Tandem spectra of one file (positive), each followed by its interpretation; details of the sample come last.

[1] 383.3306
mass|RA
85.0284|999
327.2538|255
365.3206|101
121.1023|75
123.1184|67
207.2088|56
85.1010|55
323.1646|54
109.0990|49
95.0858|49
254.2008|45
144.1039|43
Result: The ion is C27H43O+. A better scan would help confirm this. Some main peaks are unassigned, so the spectrum may be mixed. Retention 6.2 min.

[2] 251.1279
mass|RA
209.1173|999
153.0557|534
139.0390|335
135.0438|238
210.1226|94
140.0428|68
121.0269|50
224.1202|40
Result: Ion C14H19O4+, likely [M+H]+ of C14H18O4; structure open. Estimated probability 0.79. Retention 5.5 min.
Peaks:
135.0438 = C8H7O2+
139.0390 = C7H7O3+
209.1173 = C12H17O3+ loss of C2H2O

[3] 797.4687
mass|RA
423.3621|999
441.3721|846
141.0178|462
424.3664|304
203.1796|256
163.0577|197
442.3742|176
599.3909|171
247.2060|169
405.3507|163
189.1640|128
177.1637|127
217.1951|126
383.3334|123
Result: [M+H]+ of C42H68O14; a weak lead is Soyasaponin III, CC1(C)CC(O)C2(C)CCC3(C)C(=CCC4C5(C)CCC(OC6OC(C(=O)O)C(O)C(O)C6OC6OC(CO)C(O)C(O)C6O)C(C)(CO)C5CCC43C)C2C1 or something close to it. Estimated probability 0.69. Retention 5.5 min.
Structure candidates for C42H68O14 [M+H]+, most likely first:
Soyasaponin III, CC1(C)CC(O)C2(C)CCC3(C)C(=CCC4C5(C)CCC(OC6OC(C(=O)O)C(O)C(O)C6OC6OC(CO)C(O)C(O)C6O)C(C)(CO)C5CCC43C)C2C1 (0.69)
CC1(C)CC2C3=CCC4C5(C)CCC(OC6OC(C(=O)O)C(O)C(O)C6OC6OC(CO)C(O)C(O)C6O)C(C)(CO)C5CCC4(C)C3(C)CCC2(C)CC1O (0.07)
none of these (0.24)
Peaks:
141.0178 = C6H5O4+
177.1637 = C13H21+
189.1640 = C14H21+
203.1796 = C15H23+
217.1951 = C16H25+
247.2060 = C17H27O+
405.3507 = C30H45+
423.3621 = C30H47O+
441.3721 = C30H49O2+

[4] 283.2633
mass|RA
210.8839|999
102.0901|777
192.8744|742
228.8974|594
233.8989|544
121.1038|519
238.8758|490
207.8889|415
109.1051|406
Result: Ion C18H35O2+, likely [M+H]+ of C18H34O2; structure open. Some main peaks are unassigned, so the spectrum may be mixed. Retention 8.6 min.

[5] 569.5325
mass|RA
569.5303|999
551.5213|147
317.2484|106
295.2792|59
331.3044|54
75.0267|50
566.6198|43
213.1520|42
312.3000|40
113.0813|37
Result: Likely inorganic or metal-containing ion. A better scan would help confirm this. Estimated probability 0.78. Retention 8.4 min.

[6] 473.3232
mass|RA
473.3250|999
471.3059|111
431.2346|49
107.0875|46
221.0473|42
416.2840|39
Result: Tentative composition C27H46NaO5+. A better scan would help confirm this. Retention 6.2 min.

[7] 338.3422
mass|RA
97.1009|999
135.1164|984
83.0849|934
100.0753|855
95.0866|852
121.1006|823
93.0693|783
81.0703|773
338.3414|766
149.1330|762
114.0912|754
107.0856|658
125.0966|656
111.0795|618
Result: Ion C22H44NO+, likely [M+H]+ of C22H43NO; structure open. Likely class: Fatty Acyls. Estimated probability 0.96. Retention 9.3 min.
Peaks:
81.0703 = C6H9+
83.0849 = C6H11+
93.0693 = C7H9+
97.1009 = C7H13+
100.0753 = C5H10NO+
107.0856 = C8H11+
111.0795 = C7H11O+
114.0912 = C6H12NO+
121.1006 = C9H13+
125.0966 = C8H13O+
135.1164 = C10H15+
149.1330 = C11H17+
338.3414 = C22H44NO+ precursor

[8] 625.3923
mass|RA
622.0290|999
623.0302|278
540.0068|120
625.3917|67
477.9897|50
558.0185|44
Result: Tentative composition C34H57O10+. This spectrum alone may not be enough to confirm it. Some main peaks are unassigned, so the spectrum may be mixed. Retention 6.8 min.

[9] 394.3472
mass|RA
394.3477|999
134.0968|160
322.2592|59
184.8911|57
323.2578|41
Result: Tentatively DODPA, CC(C)(C)CC(C)(C)c1ccc(Nc2ccc(C(C)(C)CC(C)(C)C)cc2)cc1 (C28H43N, [M+H]+). Likely class: Benzene and substituted derivatives. Estimated probability 0.55. Retention 9.9 min.
Structure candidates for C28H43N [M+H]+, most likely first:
DODPA, CC(C)(C)CC(C)(C)c1ccc(Nc2ccc(C(C)(C)CC(C)(C)C)cc2)cc1 (0.55)
CCCCCC(C)(C)c1ccc(Nc2ccc(C(C)(C)CCCCC)cc2)cc1 (0.07)
CCC(C)(C)C(C)(C)c1ccc(Nc2ccc(C(C)(C)C(C)(C)CC)cc2)cc1 (0.03)
none of these (0.35)
Peaks:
134.0968 = C9H12N+
394.3477 = C28H44N+ precursor

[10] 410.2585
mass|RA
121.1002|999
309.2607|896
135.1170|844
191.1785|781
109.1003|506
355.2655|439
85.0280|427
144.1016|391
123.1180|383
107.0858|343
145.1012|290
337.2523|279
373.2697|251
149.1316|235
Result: Fragments with one fitting formula: 145.1012 C11H13+, 144.1016 C7H14NO2+, 135.1170 C10H15+, 107.0858 C8H11+, 85.0280 C4H5O2+. Formula: undetermined. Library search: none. Retention 5.8 min.

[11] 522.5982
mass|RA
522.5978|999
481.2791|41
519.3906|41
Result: Tentative composition C36H76N+. A better scan would help confirm this. Retention 9.4 min.

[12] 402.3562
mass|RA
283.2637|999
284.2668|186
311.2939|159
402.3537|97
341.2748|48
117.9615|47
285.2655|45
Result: [M]+ of C23H48NO4; a weak lead is 2-hexadecanoyloxyethyl-bis(2-hydroxyethyl)-methylazanium, CCCCCCCCCCCCCCCC(=O)OCC[N+](C)(CCO)CCO or something close to it. Estimated probability 0.69. Retention 6.8 min.
Structure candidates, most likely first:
2-hexadecanoyloxyethyl-bis(2-hydroxyethyl)-methylazanium, CCCCCCCCCCCCCCCC(=O)OCC[N+](C)(CCO)CCO as [M]+ (0.69)
2-[2-[2-(methylamino)ethoxy]ethoxy]ethyl hexadecanoate, CCCCCCCCCCCCCCCC(=O)OCCOCCOCCNC as [M+H]+ (0.03)
none of these (0.28)
Peaks:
283.2637 = C18H35O2+
311.2939 = C20H39O2+ loss of C3H9NO2
402.3537 = C23H48NO4+ precursor

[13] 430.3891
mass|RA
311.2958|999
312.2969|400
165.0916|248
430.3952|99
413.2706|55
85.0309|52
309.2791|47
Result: The ion is C25H52NO4+. A better scan would help confirm this. Retention 7.5 min.

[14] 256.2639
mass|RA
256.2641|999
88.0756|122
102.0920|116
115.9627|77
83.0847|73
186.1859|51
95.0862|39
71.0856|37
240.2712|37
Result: The ion is C16H34NO+. A better scan would help confirm this. Estimated probability 0.98. Retention 7.9 min.
Structure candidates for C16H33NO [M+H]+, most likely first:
N-(6-methylheptyl)octanamide, CCCCCCCC(=O)NCCCCCC(C)C (0.30)
N-octyloctanamide, CCCCCCCCNC(=O)CCCCCCC (0.10)
6-methyl-N-octylheptanamide, CCCCCCCCNC(=O)CCCCC(C)C (0.10)
N-tetradecylacetamide, CCCCCCCCCCCCCCNC(C)=O (0.07)
6-methyl-N-(6-methylheptyl)heptanamide, CC(C)CCCCCNC(=O)CCCCC(C)C (0.04)
none of these (0.39)
Peaks:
71.0856 = C5H11+
83.0847 = C6H11+
88.0756 = C4H10NO+
95.0862 = C7H11+
102.0920 = C5H12NO+
186.1859 = C11H24NO+ loss of C5H10
256.2641 = C16H34NO+ precursor

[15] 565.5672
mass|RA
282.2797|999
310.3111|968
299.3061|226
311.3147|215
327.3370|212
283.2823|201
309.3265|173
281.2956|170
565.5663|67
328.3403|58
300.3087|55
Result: [M+H]+ of C36H72N2O2; probably N-[2-(hexadecanoylamino)ethyl]octadecanamide, CCCCCCCCCCCCCCCCCC(=O)NCCNC(=O)CCCCCCCCCCCCCCC or a near isomer. Likely class: Fatty Acyls. Estimated probability 0.73. Retention 10.0 min.
Structure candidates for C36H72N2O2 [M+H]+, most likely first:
N-[2-(hexadecanoylamino)ethyl]octadecanamide, CCCCCCCCCCCCCCCCCC(=O)NCCNC(=O)CCCCCCCCCCCCCCC (0.73)
none of these (0.27)
Peaks:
281.2956 = C18H37N2+
282.2797 = C18H36NO+
299.3061 = C18H39N2O+
309.3265 = C20H41N2+
310.3111 = C20H40NO+
327.3370 = C20H43N2O+
565.5663 = C36H73N2O2+ precursor

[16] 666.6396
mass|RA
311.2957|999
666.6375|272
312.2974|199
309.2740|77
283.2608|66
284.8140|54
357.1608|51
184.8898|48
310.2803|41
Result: Likely siloxane background ion. A better scan would help confirm this. Estimated probability 0.93. Retention 9.4 min.

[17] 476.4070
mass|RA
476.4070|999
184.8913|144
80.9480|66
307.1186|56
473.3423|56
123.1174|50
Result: The ion is C28H55NNaO3+. Another ion of the same compound would help confirm this. Retention 9.2 min.

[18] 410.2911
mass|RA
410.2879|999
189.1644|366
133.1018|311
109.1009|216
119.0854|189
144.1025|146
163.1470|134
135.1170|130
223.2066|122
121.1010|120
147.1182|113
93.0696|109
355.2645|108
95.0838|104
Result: A weak lead: CAR 16:3;O, C23H39NO5, [M+H]+. A better scan would help confirm this. Estimated probability 0.67. Retention 5.5 min.
Peaks:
93.0696 = C7H9+
109.1009 = C8H13+
119.0854 = C9H11+
121.1010 = C9H13+
133.1018 = C10H13+
135.1170 = C10H15+
144.1025 = C7H14NO2+
189.1644 = C14H21+
410.2879 = C23H40NO5+ precursor

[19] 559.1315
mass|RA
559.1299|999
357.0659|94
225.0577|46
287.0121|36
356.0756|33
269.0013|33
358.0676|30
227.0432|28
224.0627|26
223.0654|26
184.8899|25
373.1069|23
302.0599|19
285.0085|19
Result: Likely siloxane background ion. A better scan would help confirm this. Estimated probability 0.93. Retention 8.5 min.

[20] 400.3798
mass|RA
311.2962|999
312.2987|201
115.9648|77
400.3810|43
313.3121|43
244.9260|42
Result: The ion is C24H50NO3+. A better scan would help confirm this. Retention 7.7 min.

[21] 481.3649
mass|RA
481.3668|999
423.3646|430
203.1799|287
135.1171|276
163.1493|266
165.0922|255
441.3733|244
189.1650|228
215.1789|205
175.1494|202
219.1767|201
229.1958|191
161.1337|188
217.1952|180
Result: Ion C30H50NaO3+, likely [M+Na]+ of C30H50O3; structure open. Estimated probability 0.85. Retention 7.4 min.
Peaks:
135.1171 = C10H15+
203.1799 = C15H23+
215.1789 = C16H23+
217.1952 = C16H25+
229.1958 = C17H25+
441.3733 = C30H49O2+ loss of HNaO
481.3668 = C30H50NaO3+ precursor

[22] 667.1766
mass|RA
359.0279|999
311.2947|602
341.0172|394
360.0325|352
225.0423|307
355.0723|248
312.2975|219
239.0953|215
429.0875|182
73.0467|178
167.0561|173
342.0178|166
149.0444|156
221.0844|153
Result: Likely siloxane background ion. Estimated probability 0.95. Retention 9.5 min.

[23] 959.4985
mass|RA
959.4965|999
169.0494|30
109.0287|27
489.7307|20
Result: Tentative composition C49H76NaO17+. A better scan would help confirm this. Estimated probability 0.84. Retention 6.7 min.
Peaks:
109.0287 = C6H5O2+
169.0494 = C8H9O4+
959.4965 = C49H76NaO17+ precursor

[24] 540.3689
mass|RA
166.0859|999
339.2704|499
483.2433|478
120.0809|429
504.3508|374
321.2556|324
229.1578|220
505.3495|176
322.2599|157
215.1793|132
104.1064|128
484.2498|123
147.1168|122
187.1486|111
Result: [M+H]+ of C33H49NO5; probably Phenylalanine conjugated chenodeoxycholic acid, CC(CCC(=O)NC(Cc1ccccc1)C(=O)O)C1CCC2C3C(O)CC4CC(O)CCC4(C)C3CCC12C or a near isomer. Likely class: Steroids and steroid derivatives. Estimated probability 0.88. Retention 6.4 min.
Structure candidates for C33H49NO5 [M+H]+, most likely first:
Phe-DCA, CC(CCC(=O)NC(Cc1ccccc1)C(=O)O)C1CCC2C3CCC4CC(O)CCC4(C)C3CC(O)C12C (0.09)
Phenylalanine conjugated chenodeoxycholic acid, CC(CCC(=O)NC(Cc1ccccc1)C(=O)O)C1CCC2C3C(O)CC4CC(O)CCC4(C)C3CCC12C (0.07)
none of these (0.84)
Peaks:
104.1064 = C5H14NO+
120.0809 = C8H10N+
147.1168 = C11H15+
166.0859 = C9H12NO2+
187.1486 = C14H19+
215.1793 = C16H23+
229.1578 = C16H21O+

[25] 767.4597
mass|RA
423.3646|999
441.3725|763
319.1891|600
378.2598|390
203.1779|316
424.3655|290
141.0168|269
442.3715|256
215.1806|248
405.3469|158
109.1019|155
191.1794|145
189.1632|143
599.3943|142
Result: Tentative composition C41H67O13+. Another ion of the same compound would help confirm this. Retention 5.6 min.

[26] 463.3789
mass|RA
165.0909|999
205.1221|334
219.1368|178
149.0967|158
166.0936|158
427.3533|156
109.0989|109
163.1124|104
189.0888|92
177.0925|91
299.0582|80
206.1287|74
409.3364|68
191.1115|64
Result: Ion C29H51O4+, likely [M+H]+ of C29H50O4; structure open. Likely class: Prenol lipids. A better scan would help confirm this. Estimated probability 0.90. Retention 8.3 min.
Structure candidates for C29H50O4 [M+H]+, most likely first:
Cc1c(C)c2c(c(C)c1O)CCC(C)(CCCC(C)CCCC(C)(O)CCCC(C)(C)O)O2 (0.22)
Cc1c(C)c2c(c(C)c1O)CCC(C)(CCCC(C)CC(O)CC(C)CCCC(C)(C)O)O2 (0.08)
none of these (0.70)
Peaks:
149.0967 = C10H13O+
163.1124 = C11H15O+
165.0909 = C10H13O2+
205.1221 = C13H17O2+

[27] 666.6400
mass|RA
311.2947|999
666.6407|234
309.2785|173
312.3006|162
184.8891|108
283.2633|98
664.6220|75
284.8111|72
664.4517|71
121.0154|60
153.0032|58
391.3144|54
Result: Tentative composition C42H84NO4+. Estimated probability 0.64. Retention 9.0 min.
Structure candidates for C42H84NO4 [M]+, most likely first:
dimethylbis[2-(octadecanoyloxy)ethyl]azanium, CCCCCCCCCCCCCCCCCC(=O)OCC[N+](C)(C)CCOC(=O)CCCCCCCCCCCCCCCCC (0.30)
none of these (0.70)
Peaks:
283.2633 = C18H35O2+
309.2785 = C20H37O2+
311.2947 = C20H39O2+
666.6407 = C42H84NO4+ precursor

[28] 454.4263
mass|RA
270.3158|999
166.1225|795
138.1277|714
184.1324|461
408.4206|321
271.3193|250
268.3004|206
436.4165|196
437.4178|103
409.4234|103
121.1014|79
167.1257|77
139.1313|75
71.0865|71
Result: [M+H]+ of C28H55NO3; a weak lead is 10-(octadecylamino)-10-oxodecanoic acid, CCCCCCCCCCCCCCCCCCNC(=O)CCCCCCCCC(=O)O or something close to it. Likely class: Fatty Acyls. Estimated probability 0.69. Retention 9.3 min.
Structure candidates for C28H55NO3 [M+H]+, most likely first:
10-(octadecylamino)-10-oxodecanoic acid, CCCCCCCCCCCCCCCCCCNC(=O)CCCCCCCCC(=O)O (0.69)
none of these (0.31)
Peaks:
71.0865 = C5H11+
121.1014 = C9H13+
138.1277 = C9H16N+
166.1225 = C10H16NO+
184.1324 = C10H18NO2+
268.3004 = C18H38N+
270.3158 = C18H40N+
408.4206 = C27H54NO+ loss of CH2O2
436.4165 = C28H54NO2+ loss of H2O

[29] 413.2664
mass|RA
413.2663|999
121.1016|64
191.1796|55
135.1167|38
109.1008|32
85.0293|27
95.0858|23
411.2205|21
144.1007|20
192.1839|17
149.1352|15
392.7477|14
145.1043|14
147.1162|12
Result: [M+Na]+ of C24H38O4; a weak lead is 12-Ketolithocholic acid, CC(CCC(=O)O)C1CCC2C3CCC4CC(O)CCC4(C)C3CC(=O)C12C or something close to it. Estimated probability 0.64. Retention 5.8 min.
Structure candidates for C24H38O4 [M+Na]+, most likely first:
12-Ketolithocholic acid, CC(CCC(=O)O)C1CCC2C3CCC4CC(O)CCC4(C)C3CC(=O)C12C (0.45)
CC(CCC(=O)O)C1CCC2C3CC(=O)C4CC(O)CCC4(C)C3CCC12C (0.06)
3a,7k-chenodeoxy-cholic-acid, CC(CCC(=O)O)C1CCC2C3C(=O)CC4CC(O)CCC4(C)C3CCC12C (0.05)
7beta-Hydroxy-12-oxo-5beta-cholan-24-oic Acid, CC(CCC(=O)O)C1CCC2C3C(O)CC4CCCCC4(C)C3CC(=O)C12C (0.04)
3beta-Hydroxy-11-oxo-5beta-cholan-24-oic Acid, CC(CCC(=O)O)C1CCC2C3CCC4CC(O)CCC4(C)C3C(=O)CC12C (0.04)
none of these (0.36)
Peaks:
85.0293 = C4H5O2+
95.0858 = C7H11+
109.1008 = C8H13+
121.1016 = C9H13+
135.1167 = C10H15+
147.1162 = C11H15+
191.1796 = C14H23+
413.2663 = C24H38NaO4+ precursor

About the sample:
Species: Acinonyx jubatus
Acquired on: maXis
Sample: extract: 50% methanol; treatment: beef-only diet; method: C18 UHPLC, maXis Q-TOF, positive mode; material: feces
Project: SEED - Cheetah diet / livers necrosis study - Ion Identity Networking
